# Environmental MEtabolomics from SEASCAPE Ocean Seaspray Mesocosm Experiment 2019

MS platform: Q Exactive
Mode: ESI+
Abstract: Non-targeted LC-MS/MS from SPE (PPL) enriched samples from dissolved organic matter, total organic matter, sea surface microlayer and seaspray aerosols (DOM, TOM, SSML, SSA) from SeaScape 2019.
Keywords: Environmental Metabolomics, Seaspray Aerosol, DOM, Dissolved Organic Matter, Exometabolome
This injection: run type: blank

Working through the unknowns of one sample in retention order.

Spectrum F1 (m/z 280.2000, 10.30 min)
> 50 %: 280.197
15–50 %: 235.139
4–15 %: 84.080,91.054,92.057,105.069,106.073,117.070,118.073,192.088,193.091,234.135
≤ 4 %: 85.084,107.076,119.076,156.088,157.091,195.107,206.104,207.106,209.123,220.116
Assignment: By mass alone: 117.070 C9H9+, 105.069 C8H9+, 91.054 C7H7+, 84.080 C5H10N+. Often a marker: 84.080 (lysine or pipecolate immonium); isomers are possible. Formula: undetermined. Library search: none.

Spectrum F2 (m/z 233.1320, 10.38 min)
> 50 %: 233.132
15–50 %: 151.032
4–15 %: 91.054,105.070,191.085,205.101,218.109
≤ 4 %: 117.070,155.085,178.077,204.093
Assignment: Best ion formula, uncertain: C18H17+. Estimated probability 0.81.
Fragment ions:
  233.132 C18H17+ precursor
  218.109 C17H14+•
  205.101 C16H13+ (loss of C2H4)
  191.085 C15H11+ (loss of C3H6)
  155.085 C12H11+ (loss of C6H6)
  117.070 C9H9+
  105.070 C8H9+
  91.054 C7H7+

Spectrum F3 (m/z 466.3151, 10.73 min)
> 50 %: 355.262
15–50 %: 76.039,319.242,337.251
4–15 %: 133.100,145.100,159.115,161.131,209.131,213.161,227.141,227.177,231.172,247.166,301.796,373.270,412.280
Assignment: [M+H]+ of C26H43NO6; probably CC(CCC(=O)O)C1CCC2C3C(O)CC4CC(NCC(=O)O)CCC4(C)C3CC(O)C12C or a near isomer. Estimated probability 0.72.
Structure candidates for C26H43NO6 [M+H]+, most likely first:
  CC(CCC(=O)O)C1CCC2C3C(O)CC4CC(NCC(=O)O)CCC4(C)C3CC(O)C12C, p=18%
  CC(CCC(=O)O)C1CCC2C3C(O)CC4CC(OC(=O)CN)CCC4(C)C3CC(O)C12C, p=12%
  CC(CCC(=O)NCC(=O)O)C1CCC2C3(O)CCC4CC(O)CCC4(C)C3CC(O)C12C, p=4%
  glycocholic acid, CC(CCC(=O)NCC(=O)O)C1CCC2C3C(O)CC4CC(O)CCC4(C)C3CC(O)C12C, p=3%
  none of these, p=63%
Fragment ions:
  355.262 C24H35O2+
  337.251 C24H33O+
  319.242 C24H31+
  145.100 C11H13+
  133.100 C10H13+
  76.039 C2H6NO2+

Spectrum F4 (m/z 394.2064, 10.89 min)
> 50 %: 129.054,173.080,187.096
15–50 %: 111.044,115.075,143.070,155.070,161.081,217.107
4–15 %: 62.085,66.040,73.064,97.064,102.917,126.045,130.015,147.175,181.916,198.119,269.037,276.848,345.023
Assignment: Formula candidates: C17H32NO9+ 0.79. Under C17H32NO9+: fragments: 217.107 C10H17O5+, 187.096 C9H15O4+, 173.080 C8H13O4+, 161.081 C7H13O4+, 155.070 C8H11O3+, 143.070 C7H11O3+, 129.054 C6H9O3+, 115.075 C6H11O2+, 111.044 C6H7O2+, 97.064 C6H9O+, 73.064 C4H9O+. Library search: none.

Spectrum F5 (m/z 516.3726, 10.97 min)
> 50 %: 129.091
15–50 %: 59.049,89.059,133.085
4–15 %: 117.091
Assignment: Likely formula C24H50O10 ([M+NH4]+, ion C24H54NO10+). A better scan would help confirm this. Estimated probability 0.81.
Fragment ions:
  133.085 C6H13O3+
  129.091 C7H13O2+
  117.091 C6H13O2+
  89.059 C4H9O2+
  59.049 C3H7O+

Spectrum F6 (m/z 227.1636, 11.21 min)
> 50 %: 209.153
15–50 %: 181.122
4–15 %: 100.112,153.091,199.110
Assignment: Likely formula C13H22O3 ([M+H]+, ion C13H23O3+). A better scan would help confirm this. Estimated probability 0.73.
Fragment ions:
  209.153 C13H21O2+ (loss of H2O)
  181.122 C11H17O2+ (loss of C2H6O)
  153.091 C9H13O2+ (loss of C4H10O)

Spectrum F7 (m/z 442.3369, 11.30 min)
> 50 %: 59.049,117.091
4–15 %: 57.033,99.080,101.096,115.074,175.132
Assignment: [M+NH4]+ of C21H44O8, probably PPG (7), CC(O)COC(C)COC(C)COC(C)COC(C)COC(C)COC(C)CO. Estimated probability 0.84.
Structure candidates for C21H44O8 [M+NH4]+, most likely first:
  PPG (7), CC(O)COC(C)COC(C)COC(C)COC(C)COC(C)COC(C)CO, p=84%
  CC(O)COCC(C)OCC(C)OCC(C)OCC(C)OCC(C)OCC(C)O, p=3%
  none of these, p=13%
Fragment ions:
  175.132 C9H19O3+
  117.091 C6H13O2+
  115.074 C6H11O2+
  101.096 C6H13O+
  99.080 C6H11O+
  59.049 C3H7O+
  57.033 C3H5O+

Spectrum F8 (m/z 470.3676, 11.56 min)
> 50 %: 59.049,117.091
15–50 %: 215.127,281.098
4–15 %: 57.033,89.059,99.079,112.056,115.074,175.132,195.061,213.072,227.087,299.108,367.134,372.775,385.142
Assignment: Likely formula C23H48O8 ([M+NH4]+, ion C23H52NO8+). A better scan would help confirm this. Estimated probability 0.87.
Structure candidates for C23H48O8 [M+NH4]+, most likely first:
  CCOC(C)COC(C)COC(C)COC(C)COC(C)COC(C)COC(C)CO, p=19%
  CCOCC(C)OCC(C)OCC(C)OCC(C)OCC(C)OCC(C)OCC(C)O, p=12%
  none of these, p=69%
Fragment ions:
  215.127 C11H19O4+
  175.132 C9H19O3+
  117.091 C6H13O2+
  115.074 C6H11O2+
  99.079 C6H11O+
  89.059 C4H9O2+
  59.049 C3H7O+
  57.033 C3H5O+

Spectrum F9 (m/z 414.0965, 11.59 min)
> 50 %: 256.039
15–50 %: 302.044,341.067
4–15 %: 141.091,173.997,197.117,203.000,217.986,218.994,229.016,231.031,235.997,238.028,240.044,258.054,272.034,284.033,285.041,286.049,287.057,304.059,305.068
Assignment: Probably not a sample metabolite as such: iron adduct ion, FeC17H26O8+. Estimated probability 0.75.

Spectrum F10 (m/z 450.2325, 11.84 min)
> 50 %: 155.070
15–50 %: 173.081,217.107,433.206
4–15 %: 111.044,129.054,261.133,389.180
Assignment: [M+NH4]+ of C20H32O10, probably 1,4,7,14,17,20-hexaoxacyclohexacosane-8,13,21,26-tetrone, O=C1CCCCC(=O)OCCOCCOC(=O)CCCCC(=O)OCCOCCO1. Class: Carboxylic acids and derivatives. Estimated probability 0.72.
Structure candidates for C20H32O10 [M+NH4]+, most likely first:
  1,4,7,14,17,20-hexaoxacyclohexacosane-8,13,21,26-tetrone, O=C1CCCCC(=O)OCCOCCOC(=O)CCCCC(=O)OCCOCCO1, p=72%
  none of these, p=28%
Fragment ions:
  433.206 C20H33O10+ (loss of NH3)
  389.180 C18H29O9+ (loss of C2H7NO)
  261.133 C12H21O6+
  217.107 C10H17O5+
  173.081 C8H13O4+
  155.070 C8H11O3+
  129.054 C6H9O3+
  111.044 C6H7O2+

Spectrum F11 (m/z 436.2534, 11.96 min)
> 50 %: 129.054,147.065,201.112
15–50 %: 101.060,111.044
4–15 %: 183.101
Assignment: [M+NH4]+ of C20H34O9, probably (AA-BD)2 linear, O=C(O)CCCCC(=O)OCCCCOC(=O)CCCCC(=O)OCCCCO. Estimated probability 0.80.
Structure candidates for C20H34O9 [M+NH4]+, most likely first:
  (AA-BD)2 linear, O=C(O)CCCCC(=O)OCCCCOC(=O)CCCCC(=O)OCCCCO, p=80%
  none of these, p=20%
Fragment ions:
  201.112 C10H17O4+
  183.101 C10H15O3+
  147.065 C6H11O4+ (*OC(=O)CCCCC(=O)O)
  129.054 C6H9O3+
  111.044 C6H7O2+
  101.060 C5H9O2+ (*CCCCC(=O)O)

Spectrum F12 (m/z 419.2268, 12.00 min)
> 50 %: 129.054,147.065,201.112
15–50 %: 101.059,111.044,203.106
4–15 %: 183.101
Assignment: Likely formula C20H34O9 ([M+H]+, ion C20H35O9+). Estimated probability 0.71.
Fragment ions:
  203.106 C13H15O2+
  201.112 C10H17O4+
  183.101 C10H15O3+
  147.065 C6H11O4+
  129.054 C6H9O3+
  111.044 C6H7O2+
  101.059 C5H9O2+

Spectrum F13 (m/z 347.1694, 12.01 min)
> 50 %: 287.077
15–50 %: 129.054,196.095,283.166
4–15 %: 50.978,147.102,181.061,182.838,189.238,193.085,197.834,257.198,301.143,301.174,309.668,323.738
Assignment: Best ion formula, uncertain: C16H27O8+. This ion alone may not settle the call.

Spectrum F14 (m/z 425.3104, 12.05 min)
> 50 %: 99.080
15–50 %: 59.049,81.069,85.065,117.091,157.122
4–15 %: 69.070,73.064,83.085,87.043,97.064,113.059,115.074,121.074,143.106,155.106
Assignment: [M+H]+ of C21H44O8; a weak lead is PPG (7), CC(O)COC(C)COC(C)COC(C)COC(C)COC(C)COC(C)CO or something close to it. Estimated probability 0.57.
Structure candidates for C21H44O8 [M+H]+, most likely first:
  PPG (7), CC(O)COC(C)COC(C)COC(C)COC(C)COC(C)COC(C)CO, p=10%
  none of these, p=90%
Fragment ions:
  157.122 C9H17O2+
  155.106 C9H15O2+
  143.106 C8H15O2+
  117.091 C6H13O2+
  115.074 C6H11O2+
  113.059 C6H9O2+
  99.080 C6H11O+
  97.064 C6H9O+
  87.043 C4H7O2+
  85.065 C5H9O+
  83.085 C6H11+
  81.069 C6H9+
  73.064 C4H9O+
  69.070 C5H9+
  59.049 C3H7O+

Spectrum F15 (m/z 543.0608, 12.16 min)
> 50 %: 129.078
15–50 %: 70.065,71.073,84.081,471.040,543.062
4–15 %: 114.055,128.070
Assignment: By mass alone: 128.070 C6H10NO2+, 114.055 C5H8NO2+, 84.081 C5H10N+, 70.065 C4H8N+. Often a marker: 84.081 (lysine or pipecolate immonium), 70.065 (proline immonium); isomers are possible. Formula: undetermined. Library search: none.
